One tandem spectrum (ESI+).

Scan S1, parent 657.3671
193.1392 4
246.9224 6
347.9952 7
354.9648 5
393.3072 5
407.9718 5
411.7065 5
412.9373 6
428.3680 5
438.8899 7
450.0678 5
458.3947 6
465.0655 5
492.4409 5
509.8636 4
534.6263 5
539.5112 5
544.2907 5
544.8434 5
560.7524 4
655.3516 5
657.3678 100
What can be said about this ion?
Ion formula C28H58NaO15+; adduct and structure open. This ion alone may not settle the call. Eluted at 4.5 min.

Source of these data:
Organism or sample type: Mus musculus
Instrument: maXis 4G
Sample metadata: setting: specific-pathogen-free; extract: methanol; material: portal vein blood plasma; dose: 10x dilution
Dataset: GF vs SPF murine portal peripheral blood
